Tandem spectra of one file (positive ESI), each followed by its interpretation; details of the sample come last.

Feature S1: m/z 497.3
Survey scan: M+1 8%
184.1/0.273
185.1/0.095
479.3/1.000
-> Best ion formula, uncertain: C24H51NO7P+. What was isolated is the M+1 isotope of that ion. tR 43.0 min. CE 35.

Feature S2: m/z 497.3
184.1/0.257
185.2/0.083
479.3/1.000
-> Best ion formula, uncertain: C24H51NO7P+. What was isolated is the M+1 isotope of that ion. tR 43.1 min. CE 35.

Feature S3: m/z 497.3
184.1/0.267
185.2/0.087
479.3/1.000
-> Best ion formula, uncertain: C24H51NO7P+. What was isolated is the M+1 isotope of that ion. tR 43.1 min. CE 35.

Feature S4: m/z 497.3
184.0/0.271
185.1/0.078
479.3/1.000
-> Best ion formula, uncertain: C24H51NO7P+. What was isolated is the M+1 isotope of that ion. tR 43.2 min. CE 35.

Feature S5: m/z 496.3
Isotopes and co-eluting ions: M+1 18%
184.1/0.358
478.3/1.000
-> Best ion formula, uncertain: C24H51NO7P+. Likely class: Glycerophospholipids. This scan alone may not settle the call. Estimated probability 0.85. tR 43.2 min. CE 35.

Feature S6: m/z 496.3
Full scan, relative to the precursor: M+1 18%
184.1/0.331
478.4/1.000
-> Ion formula C24H51NO7P+; adduct and structure open. This scan alone may not settle the call. tR 43.2 min. CE 35.

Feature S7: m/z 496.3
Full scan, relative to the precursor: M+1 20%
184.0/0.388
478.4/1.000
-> Ion formula C24H51NO7P+; adduct and structure open. This scan alone may not settle the call. tR 43.2 min. CE 35.

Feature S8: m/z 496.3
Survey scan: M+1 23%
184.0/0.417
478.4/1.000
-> Ion formula C24H51NO7P+; adduct and structure open. This scan alone may not settle the call. tR 43.3 min. CE 35.

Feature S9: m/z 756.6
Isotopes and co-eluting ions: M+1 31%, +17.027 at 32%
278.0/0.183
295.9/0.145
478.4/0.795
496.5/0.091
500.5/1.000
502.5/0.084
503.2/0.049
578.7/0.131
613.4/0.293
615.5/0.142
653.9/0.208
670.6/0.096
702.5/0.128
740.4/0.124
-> Best ion formula, uncertain: C42H79NO8P+. This scan alone may not settle the call. tR 44.3 min. CE 35.

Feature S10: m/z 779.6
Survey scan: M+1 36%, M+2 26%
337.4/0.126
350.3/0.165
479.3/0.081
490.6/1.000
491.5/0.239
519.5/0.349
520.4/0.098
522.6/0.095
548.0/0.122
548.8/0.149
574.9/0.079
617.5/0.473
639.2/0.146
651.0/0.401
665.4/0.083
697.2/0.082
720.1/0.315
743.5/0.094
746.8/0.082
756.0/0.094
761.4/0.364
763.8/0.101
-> Best ion formula, uncertain: C42H84O10P+. tR 44.4 min. CE 35.

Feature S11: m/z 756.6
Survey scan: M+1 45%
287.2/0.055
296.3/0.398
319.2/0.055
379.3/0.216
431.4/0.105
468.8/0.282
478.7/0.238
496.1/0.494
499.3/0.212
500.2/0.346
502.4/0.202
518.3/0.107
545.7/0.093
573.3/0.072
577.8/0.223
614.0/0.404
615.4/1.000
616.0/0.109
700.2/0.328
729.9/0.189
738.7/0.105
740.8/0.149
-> Best ion formula, uncertain: C42H79NO8P+. This scan alone may not settle the call. tR 44.4 min. CE 35.

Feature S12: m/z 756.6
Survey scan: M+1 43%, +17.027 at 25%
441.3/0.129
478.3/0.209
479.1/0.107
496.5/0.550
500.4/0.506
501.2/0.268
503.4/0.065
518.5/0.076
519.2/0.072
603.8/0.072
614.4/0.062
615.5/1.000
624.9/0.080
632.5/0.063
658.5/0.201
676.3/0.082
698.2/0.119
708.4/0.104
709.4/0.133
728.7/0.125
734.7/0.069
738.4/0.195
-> Best ion formula, uncertain: C42H79NO8P+. tR 44.5 min. CE 35.

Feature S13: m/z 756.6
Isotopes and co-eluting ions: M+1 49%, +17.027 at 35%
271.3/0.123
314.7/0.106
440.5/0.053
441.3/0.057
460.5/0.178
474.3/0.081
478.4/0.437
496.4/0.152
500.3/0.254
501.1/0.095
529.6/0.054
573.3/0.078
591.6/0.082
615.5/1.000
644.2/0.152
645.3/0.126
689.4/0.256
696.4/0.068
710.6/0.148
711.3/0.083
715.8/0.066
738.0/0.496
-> Best ion formula, uncertain: C42H79NO8P+. tR 44.5 min. CE 35.

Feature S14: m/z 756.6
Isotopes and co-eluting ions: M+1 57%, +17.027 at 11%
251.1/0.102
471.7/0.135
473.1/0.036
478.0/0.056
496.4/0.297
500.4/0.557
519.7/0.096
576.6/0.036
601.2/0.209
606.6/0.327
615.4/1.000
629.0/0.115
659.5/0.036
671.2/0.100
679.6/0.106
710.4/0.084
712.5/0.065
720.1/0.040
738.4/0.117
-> Best ion formula, uncertain: C42H79NO8P+. tR 44.6 min. CE 35.

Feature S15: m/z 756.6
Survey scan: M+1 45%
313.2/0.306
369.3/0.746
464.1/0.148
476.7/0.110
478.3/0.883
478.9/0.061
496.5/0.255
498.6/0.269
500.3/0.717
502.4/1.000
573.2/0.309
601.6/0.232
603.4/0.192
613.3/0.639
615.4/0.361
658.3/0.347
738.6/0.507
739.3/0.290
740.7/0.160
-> Best ion formula, uncertain: C42H79NO8P+. This scan alone may not settle the call. tR 44.6 min. CE 35.

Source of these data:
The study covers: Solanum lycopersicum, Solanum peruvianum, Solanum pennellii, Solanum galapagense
Acquired on: LTQ-FT (Thermo Fisher Scientific)
Sample metadata: tissue: fruit; cultivar: Furikoma; organism: Solanum lycopersicum
Project: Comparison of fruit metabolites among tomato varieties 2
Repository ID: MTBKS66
